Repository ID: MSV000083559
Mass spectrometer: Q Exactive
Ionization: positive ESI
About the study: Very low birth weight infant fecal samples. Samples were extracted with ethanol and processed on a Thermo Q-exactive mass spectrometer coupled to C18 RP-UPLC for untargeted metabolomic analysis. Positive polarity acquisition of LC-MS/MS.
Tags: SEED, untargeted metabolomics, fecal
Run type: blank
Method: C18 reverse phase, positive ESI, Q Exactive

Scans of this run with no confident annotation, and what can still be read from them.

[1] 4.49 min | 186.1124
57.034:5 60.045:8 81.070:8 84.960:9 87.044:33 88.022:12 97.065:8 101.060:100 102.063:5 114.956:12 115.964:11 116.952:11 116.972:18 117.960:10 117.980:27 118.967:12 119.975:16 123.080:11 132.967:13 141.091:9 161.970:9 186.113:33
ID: Fragments: 123.080 C8H11O+, 101.060 C5H9O2+, 87.044 C4H7O2+. Ion formula probably C9H16NO3+. Estimated probability 0.76.

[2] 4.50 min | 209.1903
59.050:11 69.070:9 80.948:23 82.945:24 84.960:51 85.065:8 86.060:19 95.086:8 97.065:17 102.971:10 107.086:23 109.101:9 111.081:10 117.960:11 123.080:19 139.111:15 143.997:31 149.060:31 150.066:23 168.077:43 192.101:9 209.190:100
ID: Peaks explained: 139.111 C9H15O+, 123.080 C8H11O+, 111.081 C7H11O+, 107.086 C8H11+, 97.065 C6H9O+, 59.050 C3H7O+. C14H25O+; most likely C14H24O as [M+H]+. No structure assigned.

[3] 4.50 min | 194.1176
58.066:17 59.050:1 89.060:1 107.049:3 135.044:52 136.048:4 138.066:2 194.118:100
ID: Fragments: 135.044 C8H7O2+, 107.049 C7H7O+, 58.066 C3H8N+. Tentatively (4-carboxyphenyl)methyl-trimethylazanium, C[N+](C)(C)Cc1ccc(C(=O)O)cc1 or a related isomer (C11H16NO2, [M]+). Estimated probability 0.52.
Chance of each structure for C11H16NO2 [M]+: 0.40 (4-carboxyphenyl)methyl-trimethylazanium, C[N+](C)(C)Cc1ccc(C(=O)O)cc1; 0.06 (3-carboxyphenyl)methyl-trimethylazanium, C[N+](C)(C)Cc1cccc(C(=O)O)c1; 0.54 none of these
